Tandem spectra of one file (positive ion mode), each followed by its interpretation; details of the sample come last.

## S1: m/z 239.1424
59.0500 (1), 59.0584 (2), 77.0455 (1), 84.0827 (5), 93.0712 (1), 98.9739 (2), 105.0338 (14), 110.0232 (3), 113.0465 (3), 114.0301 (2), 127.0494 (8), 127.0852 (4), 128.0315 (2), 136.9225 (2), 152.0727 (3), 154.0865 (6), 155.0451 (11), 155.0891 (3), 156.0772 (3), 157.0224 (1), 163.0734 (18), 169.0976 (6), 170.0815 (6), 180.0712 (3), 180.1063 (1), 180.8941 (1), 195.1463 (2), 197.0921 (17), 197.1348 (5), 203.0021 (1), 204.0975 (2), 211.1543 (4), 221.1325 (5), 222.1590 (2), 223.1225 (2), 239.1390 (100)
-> Neutral losses: H2O to 221.1325. Fragments with one fitting formula: 59.0500 C3H7O+. Eluted at 18.2 min.

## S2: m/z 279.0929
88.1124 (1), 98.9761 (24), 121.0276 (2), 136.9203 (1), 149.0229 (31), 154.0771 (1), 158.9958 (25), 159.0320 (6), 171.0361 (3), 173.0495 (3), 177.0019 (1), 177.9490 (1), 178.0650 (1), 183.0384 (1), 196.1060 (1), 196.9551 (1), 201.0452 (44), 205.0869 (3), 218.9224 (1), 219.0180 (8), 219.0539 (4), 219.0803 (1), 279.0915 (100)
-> Triphenylphosphine oxide, O=P(c1ccccc1)(c1ccccc1)c1ccccc1 or a close isomer (C18H15OP, [M+H]+). Eluted at 18.2 min.

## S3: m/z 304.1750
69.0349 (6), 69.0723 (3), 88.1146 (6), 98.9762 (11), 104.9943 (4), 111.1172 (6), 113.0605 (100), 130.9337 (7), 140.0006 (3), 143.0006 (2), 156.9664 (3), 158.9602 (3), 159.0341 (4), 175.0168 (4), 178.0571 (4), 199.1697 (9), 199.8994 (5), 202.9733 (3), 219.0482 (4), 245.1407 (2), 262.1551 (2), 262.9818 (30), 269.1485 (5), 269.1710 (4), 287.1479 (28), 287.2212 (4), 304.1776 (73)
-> Likely formula C14H22O6 ([M+NH4]+, ion C14H26NO6+). Eluted at 19.3 min.
Candidates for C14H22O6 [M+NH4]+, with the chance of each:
0.62 C=C(C)C(=O)OCCOCCOCCOC(=O)C(=C)C
0.38 none of these
Peaks:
111.1172 C8H15+
113.0605 C6H9O2+
199.1697 C12H23O2+
287.1479 C14H23O6+
304.1776 C14H26NO6+ precursor

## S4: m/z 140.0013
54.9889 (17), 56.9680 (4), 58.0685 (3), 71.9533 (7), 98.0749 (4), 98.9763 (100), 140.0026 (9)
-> Likely inorganic or metal-containing ion. Eluted at 18.4 min.

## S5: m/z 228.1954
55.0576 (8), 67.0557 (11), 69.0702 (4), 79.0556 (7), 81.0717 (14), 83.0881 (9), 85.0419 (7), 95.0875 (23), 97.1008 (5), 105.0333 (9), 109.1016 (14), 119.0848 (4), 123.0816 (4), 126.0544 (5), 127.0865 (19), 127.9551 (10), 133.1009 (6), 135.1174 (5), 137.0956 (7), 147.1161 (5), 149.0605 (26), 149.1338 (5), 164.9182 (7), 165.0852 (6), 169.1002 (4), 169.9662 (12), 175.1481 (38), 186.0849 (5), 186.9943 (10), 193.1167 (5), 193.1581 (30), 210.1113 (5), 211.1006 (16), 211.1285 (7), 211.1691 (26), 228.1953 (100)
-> Composition C13H26NO2+; not identified further. A better scan would help confirm this. Eluted at 18.3 min.

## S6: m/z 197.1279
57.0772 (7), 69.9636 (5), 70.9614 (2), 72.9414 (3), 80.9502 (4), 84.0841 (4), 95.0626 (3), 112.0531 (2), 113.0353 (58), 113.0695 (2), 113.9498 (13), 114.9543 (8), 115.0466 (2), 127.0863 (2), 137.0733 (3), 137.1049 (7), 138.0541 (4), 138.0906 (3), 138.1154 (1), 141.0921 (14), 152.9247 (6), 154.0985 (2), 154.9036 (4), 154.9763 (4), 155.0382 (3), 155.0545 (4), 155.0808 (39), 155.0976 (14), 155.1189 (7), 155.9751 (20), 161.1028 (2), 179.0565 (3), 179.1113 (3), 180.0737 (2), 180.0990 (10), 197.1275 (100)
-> Ion formula probably C10H17N2O2+. Eluted at 18.3 min.
Peaks:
113.0353 C4H5N2O2+
138.0541 C7H8NO2+
138.0906 C8H12NO+
141.0921 C8H13O2+
155.0808 C7H11N2O2+
155.1189 C8H15N2O+
197.1275 C10H17N2O2+ precursor

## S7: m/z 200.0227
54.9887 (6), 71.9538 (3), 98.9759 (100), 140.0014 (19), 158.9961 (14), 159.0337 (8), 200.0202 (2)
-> Probably not a sample metabolite as such: calcium adduct ion, CaC6H10NO4+. Eluted at 18.4 min.

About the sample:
Organism: Homo sapiens
Run details: method: positive mode; material: postmortem serum; clinical group: Sudden Infant Death Syndrome
Dataset: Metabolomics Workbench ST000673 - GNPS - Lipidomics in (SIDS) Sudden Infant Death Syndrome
